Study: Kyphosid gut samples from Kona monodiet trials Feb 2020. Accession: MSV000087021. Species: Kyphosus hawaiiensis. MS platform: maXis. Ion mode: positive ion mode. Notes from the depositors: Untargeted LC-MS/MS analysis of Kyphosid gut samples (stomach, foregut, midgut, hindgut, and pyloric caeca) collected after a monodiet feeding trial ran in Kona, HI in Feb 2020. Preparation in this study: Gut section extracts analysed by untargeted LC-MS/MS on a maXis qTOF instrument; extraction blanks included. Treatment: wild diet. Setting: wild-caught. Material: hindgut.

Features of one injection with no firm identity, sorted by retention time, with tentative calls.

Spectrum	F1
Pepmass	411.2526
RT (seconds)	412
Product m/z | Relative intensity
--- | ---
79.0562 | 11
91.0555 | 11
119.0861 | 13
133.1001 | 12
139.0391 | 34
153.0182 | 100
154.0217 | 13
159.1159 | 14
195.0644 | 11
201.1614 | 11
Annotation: Tentatively CCC=CCC=CCC=CCC=CCC=CCCCC(=O)c1c(O)cc(O)cc1O or a related isomer (C26H34O4, [M+H]+). Confidence 0.52.
Peaks:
119.0861 = C9H11+
139.0391 = C7H7O3+
153.0182 = C7H5O4+
Possible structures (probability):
CCC=CCC=CCC=CCC=CCC=CCCCC(=O)c1c(O)cc(O)cc1O as [M+H]+, p=0.37
CCCC(O)CC=CCC=CCC=CCC=CCCCC(=O)c1c(O)cc(O)cc1O as [M+H-H2O]+, p=0.03
something else, p=0.60

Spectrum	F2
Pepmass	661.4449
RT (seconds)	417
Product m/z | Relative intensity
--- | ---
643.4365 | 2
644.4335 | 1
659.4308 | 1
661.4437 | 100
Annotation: C40H62NaO6+; most likely C40H62O6 as [M+Na]+. No structure assigned. This scan alone may not settle the call. Confidence 0.81.
Peaks:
643.4365 = C40H60NaO5+ (loss of H2O)
661.4437 = precursor

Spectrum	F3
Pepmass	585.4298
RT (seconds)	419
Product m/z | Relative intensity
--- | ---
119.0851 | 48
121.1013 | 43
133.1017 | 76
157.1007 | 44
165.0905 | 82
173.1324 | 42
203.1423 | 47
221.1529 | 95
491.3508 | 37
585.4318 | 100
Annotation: C40H57O3+; most likely C40H56O3 as [M+H]+. No structure assigned. Likely class: Prenol lipids. Confidence 0.85.
Peaks:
119.0851 = C9H11+
121.1013 = C9H13+
133.1017 = C10H13+
157.1007 = C12H13+
165.0905 = C10H13O2+
173.1324 = C13H17+
585.4318 = precursor
Possible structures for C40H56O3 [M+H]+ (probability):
Antheraxanthin, CC(C=CC=C(C)C=CC1=C(C)CC(O)CC1(C)C)=CC=CC=C(C)C=CC=C(C)C=CC12OC1(C)CC(O)CC2(C)C, p=0.16
capsanthin, CC(C=CC=C(C)C=CC(=O)C1(C)CC(O)CC1(C)C)=CC=CC=C(C)C=CC=C(C)C=CC1=C(C)CC(O)CC1(C)C, p=0.08
something else, p=0.76

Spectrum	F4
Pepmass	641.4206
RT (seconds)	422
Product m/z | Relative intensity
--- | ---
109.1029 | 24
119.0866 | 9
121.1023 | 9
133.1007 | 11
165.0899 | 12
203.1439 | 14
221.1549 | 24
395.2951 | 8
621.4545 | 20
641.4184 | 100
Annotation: Tentatively Fucoxanthin, CC(=O)OC1CC(C)(C)C(=C=CC(C)=CC=CC(C)=CC=CC=C(C)C=CC=C(C)C(=O)CC23OC2(C)CC(O)CC3(C)C)C(C)(O)C1 or a related isomer (C42H58O6, [M+H-H2O]+).

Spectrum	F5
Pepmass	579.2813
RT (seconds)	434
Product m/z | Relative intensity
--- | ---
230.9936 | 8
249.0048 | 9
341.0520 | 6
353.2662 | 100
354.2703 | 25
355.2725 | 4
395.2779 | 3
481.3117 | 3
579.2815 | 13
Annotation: Probably SQMG 16:0, C25H48O11S, as [M+Na]+. Confidence 0.75.
Peaks:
249.0048 = C6H10NaO7S+
341.0520 = C9H18NaO10S+
353.2662 = C19H38NaO4+
579.2815 = precursor

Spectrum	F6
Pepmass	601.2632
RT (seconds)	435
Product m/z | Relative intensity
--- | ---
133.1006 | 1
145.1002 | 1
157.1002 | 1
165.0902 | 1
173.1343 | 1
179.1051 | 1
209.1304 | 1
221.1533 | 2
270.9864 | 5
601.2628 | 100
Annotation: Ion formula probably C30H42NaO11+. This scan alone may not settle the call. Confidence 0.80.
Peaks:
133.1006 = C10H13+
179.1051 = C9H16NaO2+
221.1533 = C14H21O2+
601.2628 = precursor

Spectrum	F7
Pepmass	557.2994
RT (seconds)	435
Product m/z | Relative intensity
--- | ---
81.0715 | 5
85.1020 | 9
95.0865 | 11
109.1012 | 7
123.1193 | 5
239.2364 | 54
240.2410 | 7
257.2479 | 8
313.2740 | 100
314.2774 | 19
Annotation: A weak lead: SQMG 16:0, C25H48O11S, [M+H]+. Confidence 0.66.
Peaks:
85.1020 = C6H13+
95.0865 = C7H11+
109.1012 = C8H13+
239.2364 = C16H31O+
257.2479 = C16H33O2+
313.2740 = C19H37O3+

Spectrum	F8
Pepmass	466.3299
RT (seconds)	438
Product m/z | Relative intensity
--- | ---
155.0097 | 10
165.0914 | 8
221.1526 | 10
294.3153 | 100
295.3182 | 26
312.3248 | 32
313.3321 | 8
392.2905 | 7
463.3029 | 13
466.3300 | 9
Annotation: C23H49NO6P+; most likely C23H48NO6P as [M+H]+. No structure assigned. Likely class: Glycerophospholipids. This scan alone may not settle the call. Confidence 0.79.
Peaks:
155.0097 = C3H8O5P+
165.0914 = C10H13O2+
294.3153 = C20H40N+ (loss of C3H9O6P)
466.3300 = precursor
